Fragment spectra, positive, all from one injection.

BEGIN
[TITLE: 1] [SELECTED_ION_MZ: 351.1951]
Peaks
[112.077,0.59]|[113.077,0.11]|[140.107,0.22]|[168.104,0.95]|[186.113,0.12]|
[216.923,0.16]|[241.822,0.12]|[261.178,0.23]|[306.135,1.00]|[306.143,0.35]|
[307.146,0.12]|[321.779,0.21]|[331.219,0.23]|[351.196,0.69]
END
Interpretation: Neutral losses: C2H7N to 306.135. Eluted at 11.4 min. Collision energy 15.

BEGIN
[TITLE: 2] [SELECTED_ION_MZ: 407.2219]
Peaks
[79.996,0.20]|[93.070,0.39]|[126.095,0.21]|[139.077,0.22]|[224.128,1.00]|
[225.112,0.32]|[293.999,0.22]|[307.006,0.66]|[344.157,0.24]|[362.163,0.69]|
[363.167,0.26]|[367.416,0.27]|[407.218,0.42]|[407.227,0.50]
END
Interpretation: Neutral losses: C2H7N to 362.163. Eluted at 11.4 min. Collision energy 15.

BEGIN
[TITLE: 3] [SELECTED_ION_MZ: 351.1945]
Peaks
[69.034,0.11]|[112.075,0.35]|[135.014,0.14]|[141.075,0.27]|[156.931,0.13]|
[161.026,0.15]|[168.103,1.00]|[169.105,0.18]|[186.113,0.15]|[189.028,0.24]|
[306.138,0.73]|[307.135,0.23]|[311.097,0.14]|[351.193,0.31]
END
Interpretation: Neutral losses: C2H7N to 306.138. Eluted at 11.5 min. Collision energy 15.

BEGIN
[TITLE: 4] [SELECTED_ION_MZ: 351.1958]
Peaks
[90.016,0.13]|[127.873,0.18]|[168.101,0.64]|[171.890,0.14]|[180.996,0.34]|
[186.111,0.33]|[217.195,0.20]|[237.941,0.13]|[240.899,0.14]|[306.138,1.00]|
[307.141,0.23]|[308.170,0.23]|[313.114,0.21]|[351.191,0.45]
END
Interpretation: Neutral losses: C2H7N to 306.138. Eluted at 11.7 min. Collision energy 15.

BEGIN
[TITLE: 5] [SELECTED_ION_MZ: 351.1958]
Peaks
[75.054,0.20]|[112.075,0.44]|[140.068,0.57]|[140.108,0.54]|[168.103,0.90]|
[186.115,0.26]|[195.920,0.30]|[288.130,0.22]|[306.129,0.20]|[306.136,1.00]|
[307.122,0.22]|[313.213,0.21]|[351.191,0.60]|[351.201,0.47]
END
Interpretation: Neutral losses: C2H7N to 306.136. Eluted at 11.7 min. Collision energy 15.

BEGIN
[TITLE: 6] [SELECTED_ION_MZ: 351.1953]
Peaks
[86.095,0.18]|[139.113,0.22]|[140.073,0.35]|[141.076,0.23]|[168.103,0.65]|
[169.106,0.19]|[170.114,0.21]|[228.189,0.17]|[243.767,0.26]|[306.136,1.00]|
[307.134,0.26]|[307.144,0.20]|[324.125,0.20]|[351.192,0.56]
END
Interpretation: Neutral losses: C2H7N to 306.136. Eluted at 11.9 min. Collision energy 15.

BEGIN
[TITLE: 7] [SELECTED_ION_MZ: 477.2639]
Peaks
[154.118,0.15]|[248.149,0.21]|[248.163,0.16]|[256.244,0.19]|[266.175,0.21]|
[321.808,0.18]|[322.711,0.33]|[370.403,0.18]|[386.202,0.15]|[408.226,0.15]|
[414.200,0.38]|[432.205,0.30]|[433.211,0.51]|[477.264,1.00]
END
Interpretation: Neutral losses: C2H7N to 432.205, C3H9NO2 to 386.202. Eluted at 12.4 min. Collision energy 15.

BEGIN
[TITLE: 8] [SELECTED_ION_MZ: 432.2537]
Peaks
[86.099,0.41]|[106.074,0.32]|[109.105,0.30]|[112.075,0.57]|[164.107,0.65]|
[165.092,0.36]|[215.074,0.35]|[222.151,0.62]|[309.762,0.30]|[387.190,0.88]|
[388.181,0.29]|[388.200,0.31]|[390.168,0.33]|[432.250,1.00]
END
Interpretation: No confident match or formula. Eluted at 12.4 min. Collision energy 15.

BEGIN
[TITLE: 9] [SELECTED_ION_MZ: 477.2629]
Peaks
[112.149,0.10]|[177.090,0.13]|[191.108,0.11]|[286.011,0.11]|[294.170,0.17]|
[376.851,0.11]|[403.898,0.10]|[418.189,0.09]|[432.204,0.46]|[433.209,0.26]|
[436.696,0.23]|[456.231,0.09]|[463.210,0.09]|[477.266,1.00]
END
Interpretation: Neutral losses: C2H7N to 432.204, C3H9N to 418.189. Eluted at 12.5 min. Collision energy 15.

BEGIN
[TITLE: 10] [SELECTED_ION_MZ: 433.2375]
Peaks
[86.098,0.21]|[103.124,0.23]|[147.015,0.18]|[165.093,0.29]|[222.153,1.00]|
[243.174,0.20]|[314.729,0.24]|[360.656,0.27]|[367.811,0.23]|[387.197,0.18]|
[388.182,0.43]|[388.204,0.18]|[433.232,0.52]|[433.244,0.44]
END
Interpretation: Neutral losses: C2H7N to 388.182, C2H6O to 387.197. Eluted at 12.6 min. Collision energy 15.

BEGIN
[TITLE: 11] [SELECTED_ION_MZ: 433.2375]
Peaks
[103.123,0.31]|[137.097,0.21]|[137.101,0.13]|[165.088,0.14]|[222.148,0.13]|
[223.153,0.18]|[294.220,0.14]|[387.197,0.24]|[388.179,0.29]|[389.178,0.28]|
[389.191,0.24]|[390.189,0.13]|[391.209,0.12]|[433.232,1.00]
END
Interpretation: Neutral losses: C2H7N to 388.179, C2H6O to 387.197. Eluted at 12.6 min. Collision energy 15.

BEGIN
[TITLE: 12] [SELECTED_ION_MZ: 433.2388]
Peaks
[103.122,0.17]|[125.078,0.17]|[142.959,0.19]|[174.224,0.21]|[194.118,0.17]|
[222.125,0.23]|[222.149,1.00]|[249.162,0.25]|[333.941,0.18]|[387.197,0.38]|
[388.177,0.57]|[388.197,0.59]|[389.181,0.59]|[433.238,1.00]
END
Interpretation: Neutral losses: C2H7N to 388.177, C2H6O to 387.197. Eluted at 12.8 min. Collision energy 15.

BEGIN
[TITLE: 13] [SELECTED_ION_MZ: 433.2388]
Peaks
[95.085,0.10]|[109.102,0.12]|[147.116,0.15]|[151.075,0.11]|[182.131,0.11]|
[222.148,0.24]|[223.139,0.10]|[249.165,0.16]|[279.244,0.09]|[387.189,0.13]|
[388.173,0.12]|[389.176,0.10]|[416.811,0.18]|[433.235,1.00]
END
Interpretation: No confident match or formula. Eluted at 12.8 min. Collision energy 15.

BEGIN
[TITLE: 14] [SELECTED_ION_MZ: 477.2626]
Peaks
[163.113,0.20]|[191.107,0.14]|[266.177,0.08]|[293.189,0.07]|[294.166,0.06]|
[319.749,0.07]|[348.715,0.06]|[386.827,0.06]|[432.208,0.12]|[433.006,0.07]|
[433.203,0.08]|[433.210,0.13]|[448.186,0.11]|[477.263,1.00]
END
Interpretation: Neutral losses: C2H7N to 432.208. Eluted at 12.8 min. Collision energy 15.

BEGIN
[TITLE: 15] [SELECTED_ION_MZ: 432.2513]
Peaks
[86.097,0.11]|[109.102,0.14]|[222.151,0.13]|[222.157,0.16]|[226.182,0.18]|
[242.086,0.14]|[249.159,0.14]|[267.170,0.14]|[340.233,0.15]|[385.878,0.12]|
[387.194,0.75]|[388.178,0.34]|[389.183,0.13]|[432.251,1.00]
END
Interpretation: Neutral losses: C2H7N to 387.194. Eluted at 12.8 min. Collision energy 15.

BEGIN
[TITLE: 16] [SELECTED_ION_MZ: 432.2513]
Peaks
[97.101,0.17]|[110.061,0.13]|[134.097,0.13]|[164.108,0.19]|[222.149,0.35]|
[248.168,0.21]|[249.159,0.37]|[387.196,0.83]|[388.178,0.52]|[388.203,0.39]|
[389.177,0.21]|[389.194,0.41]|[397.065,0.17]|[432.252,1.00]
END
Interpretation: Neutral losses: C2H7N to 387.196. Eluted at 12.8 min. Collision energy 15.

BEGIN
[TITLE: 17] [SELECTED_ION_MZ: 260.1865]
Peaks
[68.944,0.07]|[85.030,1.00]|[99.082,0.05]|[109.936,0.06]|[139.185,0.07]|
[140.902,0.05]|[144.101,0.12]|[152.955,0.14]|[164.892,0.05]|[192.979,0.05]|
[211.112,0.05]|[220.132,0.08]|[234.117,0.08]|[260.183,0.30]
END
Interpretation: Best ion formula, uncertain: C13H26NO4+. Eluted at 12.8 min. Collision energy 15.
Assigned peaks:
  260.183: C13H26NO4+ precursor
  144.101: C7H14NO2+
  85.030: C4H5O2+

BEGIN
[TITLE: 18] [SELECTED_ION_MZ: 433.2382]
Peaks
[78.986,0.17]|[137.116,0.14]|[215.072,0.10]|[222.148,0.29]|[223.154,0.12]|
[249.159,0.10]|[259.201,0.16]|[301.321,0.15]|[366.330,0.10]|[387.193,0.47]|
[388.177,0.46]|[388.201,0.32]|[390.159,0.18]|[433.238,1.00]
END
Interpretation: Neutral losses: C2H7N to 388.177, C2H6O to 387.193. Eluted at 13.0 min. Collision energy 15.

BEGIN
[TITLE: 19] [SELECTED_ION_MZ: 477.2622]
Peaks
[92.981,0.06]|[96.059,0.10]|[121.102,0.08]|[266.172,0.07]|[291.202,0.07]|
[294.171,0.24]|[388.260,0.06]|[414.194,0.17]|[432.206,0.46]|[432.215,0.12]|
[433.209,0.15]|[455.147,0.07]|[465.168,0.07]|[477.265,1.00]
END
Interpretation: Neutral losses: C2H7N to 432.206. Eluted at 13.0 min. Collision energy 15.

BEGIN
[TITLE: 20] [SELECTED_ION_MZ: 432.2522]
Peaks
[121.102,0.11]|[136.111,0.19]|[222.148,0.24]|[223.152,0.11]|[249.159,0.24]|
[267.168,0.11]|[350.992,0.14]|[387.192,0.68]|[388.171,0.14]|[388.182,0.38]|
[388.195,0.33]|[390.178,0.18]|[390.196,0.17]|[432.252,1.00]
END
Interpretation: Neutral losses: C2H7N to 387.192. Eluted at 13.0 min. Collision energy 15.

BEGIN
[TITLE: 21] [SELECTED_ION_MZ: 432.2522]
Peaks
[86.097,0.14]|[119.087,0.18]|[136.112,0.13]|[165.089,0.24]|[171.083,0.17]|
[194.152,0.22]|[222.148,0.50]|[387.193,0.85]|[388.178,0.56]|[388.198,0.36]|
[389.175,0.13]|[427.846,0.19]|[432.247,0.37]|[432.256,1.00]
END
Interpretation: Neutral losses: C2H7N to 387.193. Eluted at 13.0 min. Collision energy 15.

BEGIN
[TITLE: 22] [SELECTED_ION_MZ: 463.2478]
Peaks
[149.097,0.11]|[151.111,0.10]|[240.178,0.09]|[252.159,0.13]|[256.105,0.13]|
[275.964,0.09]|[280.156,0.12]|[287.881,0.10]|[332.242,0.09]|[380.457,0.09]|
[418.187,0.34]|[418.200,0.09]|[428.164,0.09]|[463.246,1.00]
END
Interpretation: Neutral losses: C2H7N to 418.187. Eluted at 13.1 min. Collision energy 15.

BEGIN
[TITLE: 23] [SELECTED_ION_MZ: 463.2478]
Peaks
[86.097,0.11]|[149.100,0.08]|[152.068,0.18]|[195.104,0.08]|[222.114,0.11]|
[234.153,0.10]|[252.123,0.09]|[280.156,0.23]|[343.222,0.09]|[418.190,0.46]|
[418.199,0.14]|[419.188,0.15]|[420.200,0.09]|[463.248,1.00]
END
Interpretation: Neutral losses: C2H7N to 418.190. Eluted at 13.1 min. Collision energy 15.

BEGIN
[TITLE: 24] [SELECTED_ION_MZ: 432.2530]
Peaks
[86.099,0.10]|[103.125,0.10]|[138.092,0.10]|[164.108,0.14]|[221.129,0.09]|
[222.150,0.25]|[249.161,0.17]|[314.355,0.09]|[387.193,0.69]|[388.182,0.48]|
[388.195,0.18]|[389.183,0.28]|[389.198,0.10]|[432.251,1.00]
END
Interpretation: Neutral losses: C2H7N to 387.193. Eluted at 13.2 min. Collision energy 15.

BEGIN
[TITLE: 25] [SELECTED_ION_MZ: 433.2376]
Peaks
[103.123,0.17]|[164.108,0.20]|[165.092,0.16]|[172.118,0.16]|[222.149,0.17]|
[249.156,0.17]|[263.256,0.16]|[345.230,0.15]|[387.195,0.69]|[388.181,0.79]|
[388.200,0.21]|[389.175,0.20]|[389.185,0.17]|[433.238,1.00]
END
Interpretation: Neutral losses: C2H7N to 388.181, C2H6O to 387.195. Eluted at 13.2 min. Collision energy 15.

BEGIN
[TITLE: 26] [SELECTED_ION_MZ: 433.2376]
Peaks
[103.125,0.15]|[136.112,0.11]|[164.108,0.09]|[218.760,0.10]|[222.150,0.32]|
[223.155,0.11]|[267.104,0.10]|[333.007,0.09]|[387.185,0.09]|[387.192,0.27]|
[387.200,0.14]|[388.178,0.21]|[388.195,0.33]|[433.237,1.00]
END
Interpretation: Neutral losses: C2H7N to 388.178, C2H6O to 387.192. Eluted at 13.2 min. Collision energy 15.

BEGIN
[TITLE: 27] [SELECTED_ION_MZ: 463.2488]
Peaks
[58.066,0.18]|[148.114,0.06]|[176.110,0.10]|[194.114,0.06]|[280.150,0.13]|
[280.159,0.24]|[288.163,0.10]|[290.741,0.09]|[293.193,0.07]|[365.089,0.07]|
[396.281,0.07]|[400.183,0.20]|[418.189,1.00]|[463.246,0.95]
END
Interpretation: Neutral losses: C2H7N to 418.189. Eluted at 13.3 min. Collision energy 15.

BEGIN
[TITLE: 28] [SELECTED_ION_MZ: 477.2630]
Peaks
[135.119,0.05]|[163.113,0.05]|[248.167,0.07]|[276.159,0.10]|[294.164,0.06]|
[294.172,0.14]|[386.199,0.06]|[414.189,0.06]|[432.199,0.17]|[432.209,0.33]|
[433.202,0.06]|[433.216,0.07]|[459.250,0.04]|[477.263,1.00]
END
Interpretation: Neutral losses: H2O to 459.250, C3H9NO2 to 386.199. Eluted at 13.3 min. Collision energy 15.

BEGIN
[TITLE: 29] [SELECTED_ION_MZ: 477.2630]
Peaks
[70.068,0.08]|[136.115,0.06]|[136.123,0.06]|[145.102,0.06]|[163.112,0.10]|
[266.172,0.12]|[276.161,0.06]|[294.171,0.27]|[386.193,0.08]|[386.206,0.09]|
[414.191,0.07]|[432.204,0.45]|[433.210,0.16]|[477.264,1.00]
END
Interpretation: Neutral losses: C2H7N to 432.204. Eluted at 13.3 min. Collision energy 15.

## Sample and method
MS platform: Waters SYNAPT G2-S
